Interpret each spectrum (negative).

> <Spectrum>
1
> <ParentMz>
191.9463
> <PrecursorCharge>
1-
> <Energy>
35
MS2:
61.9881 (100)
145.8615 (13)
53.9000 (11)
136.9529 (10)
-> Reads as inorganic or metal-containing ion. A better scan would help confirm this. It comes off at 5.8 min.

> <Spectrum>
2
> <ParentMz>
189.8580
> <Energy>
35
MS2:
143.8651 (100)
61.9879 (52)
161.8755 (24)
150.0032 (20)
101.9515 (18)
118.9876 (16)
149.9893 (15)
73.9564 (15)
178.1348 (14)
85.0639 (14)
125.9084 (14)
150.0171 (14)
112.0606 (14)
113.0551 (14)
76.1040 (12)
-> Reads as inorganic or metal-containing ion. It comes off at 5.8 min.

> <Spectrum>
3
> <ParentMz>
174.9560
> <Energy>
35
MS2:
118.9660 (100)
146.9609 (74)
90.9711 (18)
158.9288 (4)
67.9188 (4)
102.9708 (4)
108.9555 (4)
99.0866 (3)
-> Likely calcium adduct ion: CaC3H3O6-. It comes off at 5.8 min.

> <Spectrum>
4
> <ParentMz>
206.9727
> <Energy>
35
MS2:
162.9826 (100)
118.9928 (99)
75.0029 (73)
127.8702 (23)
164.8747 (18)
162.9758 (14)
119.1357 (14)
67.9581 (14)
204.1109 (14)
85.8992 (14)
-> Reads as inorganic or metal-containing ion. A better scan would help confirm this. It comes off at 5.8 min.

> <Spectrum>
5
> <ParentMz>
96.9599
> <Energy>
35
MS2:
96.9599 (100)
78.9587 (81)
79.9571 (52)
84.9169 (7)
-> Reads as inorganic or metal-containing ion. A better scan would help confirm this. It comes off at 5.7 min.

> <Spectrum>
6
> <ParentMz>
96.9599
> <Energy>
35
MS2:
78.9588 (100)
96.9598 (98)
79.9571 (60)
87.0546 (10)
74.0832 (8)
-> Reads as inorganic or metal-containing ion. A better scan would help confirm this. It comes off at 5.8 min.

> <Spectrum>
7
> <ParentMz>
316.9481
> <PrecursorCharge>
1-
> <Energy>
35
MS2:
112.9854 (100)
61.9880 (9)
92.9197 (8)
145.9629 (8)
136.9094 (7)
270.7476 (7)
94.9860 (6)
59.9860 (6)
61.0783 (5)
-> Reads as inorganic or metal-containing ion. It comes off at 5.8 min.

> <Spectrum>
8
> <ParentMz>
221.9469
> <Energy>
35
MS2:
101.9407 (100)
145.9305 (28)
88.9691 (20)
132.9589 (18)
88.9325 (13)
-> Reads as inorganic or metal-containing ion. It comes off at 5.8 min.

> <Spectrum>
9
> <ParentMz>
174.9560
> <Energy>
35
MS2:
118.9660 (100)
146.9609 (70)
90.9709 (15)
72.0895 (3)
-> Likely calcium adduct ion: CaC3H3O6-. It comes off at 5.8 min.

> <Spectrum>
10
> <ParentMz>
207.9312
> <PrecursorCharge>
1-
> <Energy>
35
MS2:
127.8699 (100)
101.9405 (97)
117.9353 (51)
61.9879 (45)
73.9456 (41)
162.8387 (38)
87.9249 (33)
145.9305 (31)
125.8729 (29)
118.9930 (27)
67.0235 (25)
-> Reads as inorganic or metal-containing ion. It comes off at 5.8 min.

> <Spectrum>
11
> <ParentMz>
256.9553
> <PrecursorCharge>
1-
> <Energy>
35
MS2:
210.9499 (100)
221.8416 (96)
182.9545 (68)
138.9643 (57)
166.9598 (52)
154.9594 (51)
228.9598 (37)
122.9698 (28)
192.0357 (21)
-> Reads as inorganic or metal-containing ion. It comes off at 5.7 min.

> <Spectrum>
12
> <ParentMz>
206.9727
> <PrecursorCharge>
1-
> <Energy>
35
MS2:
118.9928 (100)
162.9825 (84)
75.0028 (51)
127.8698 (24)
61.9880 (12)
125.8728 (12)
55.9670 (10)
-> Reads as inorganic or metal-containing ion. It comes off at 5.7 min.

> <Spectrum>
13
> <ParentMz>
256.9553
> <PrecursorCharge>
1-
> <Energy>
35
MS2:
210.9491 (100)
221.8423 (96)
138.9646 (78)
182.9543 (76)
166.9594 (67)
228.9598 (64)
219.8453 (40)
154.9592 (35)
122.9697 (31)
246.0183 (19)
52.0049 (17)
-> Reads as inorganic or metal-containing ion. It comes off at 5.8 min.

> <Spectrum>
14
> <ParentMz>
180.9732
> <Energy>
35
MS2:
112.9853 (100) [C2F3O2- (CHNaO2 lost)]
92.9936 (55)
136.9832 (34) [C2HF3NaO2- (CO2 lost)]
92.9195 (29)
90.9038 (13)
166.1713 (11)
150.9037 (11)
54.0467 (9)
-> [M-H+HCOONa]- of C2HF3O2, probably Trifluoroacetic acid, O=C(O)C(F)(F)F. Another ion of the same compound would help confirm this. It comes off at 5.8 min.

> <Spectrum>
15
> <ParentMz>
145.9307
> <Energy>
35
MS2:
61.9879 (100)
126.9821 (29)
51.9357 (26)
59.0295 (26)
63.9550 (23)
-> Reads as inorganic or metal-containing ion. It comes off at 5.8 min.

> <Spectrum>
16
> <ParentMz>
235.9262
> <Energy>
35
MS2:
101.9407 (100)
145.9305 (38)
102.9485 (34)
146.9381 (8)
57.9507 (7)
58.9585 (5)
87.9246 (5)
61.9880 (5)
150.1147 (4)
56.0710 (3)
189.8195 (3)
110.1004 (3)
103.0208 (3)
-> Reads as inorganic or metal-containing ion. It comes off at 5.8 min.

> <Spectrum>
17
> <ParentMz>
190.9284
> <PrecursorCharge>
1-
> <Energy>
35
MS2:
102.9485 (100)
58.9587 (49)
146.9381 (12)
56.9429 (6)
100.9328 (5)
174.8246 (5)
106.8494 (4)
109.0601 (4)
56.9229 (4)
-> Reads as inorganic or metal-containing ion. It comes off at 5.8 min.

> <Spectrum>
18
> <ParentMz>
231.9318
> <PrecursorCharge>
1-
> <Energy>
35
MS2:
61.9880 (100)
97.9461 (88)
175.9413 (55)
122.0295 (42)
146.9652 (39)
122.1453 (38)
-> Reads as inorganic or metal-containing ion. It comes off at 5.8 min.

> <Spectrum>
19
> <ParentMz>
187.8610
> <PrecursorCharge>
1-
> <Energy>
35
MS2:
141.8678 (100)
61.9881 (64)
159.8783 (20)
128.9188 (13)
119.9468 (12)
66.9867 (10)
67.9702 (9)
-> Reads as inorganic or metal-containing ion. It comes off at 5.7 min.

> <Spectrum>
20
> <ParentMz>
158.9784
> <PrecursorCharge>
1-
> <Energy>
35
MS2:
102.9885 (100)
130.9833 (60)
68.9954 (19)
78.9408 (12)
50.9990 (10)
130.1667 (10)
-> Likely magnesium adduct ion: MgC3H3O6-. A better scan would help confirm this. It comes off at 5.8 min.

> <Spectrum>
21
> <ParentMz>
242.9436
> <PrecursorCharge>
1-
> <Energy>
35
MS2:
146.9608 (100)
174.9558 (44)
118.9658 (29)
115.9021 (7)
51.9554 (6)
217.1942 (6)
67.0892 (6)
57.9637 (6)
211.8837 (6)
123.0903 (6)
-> Reads as inorganic or metal-containing ion. A better scan would help confirm this. It comes off at 5.8 min.

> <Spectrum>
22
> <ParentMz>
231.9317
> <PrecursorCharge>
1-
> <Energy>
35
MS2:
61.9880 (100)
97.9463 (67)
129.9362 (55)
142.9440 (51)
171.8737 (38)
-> Reads as inorganic or metal-containing ion. It comes off at 5.7 min.

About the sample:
Organism: Vibrio cholerae
MS platform: Thermo Fusion Orbitrap
Study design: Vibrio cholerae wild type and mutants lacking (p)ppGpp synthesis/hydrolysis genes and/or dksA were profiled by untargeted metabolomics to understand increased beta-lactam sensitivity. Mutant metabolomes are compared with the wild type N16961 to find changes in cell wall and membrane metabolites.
Run details: method: rp neg; strain: N16961 background; material: bacterial cells
Data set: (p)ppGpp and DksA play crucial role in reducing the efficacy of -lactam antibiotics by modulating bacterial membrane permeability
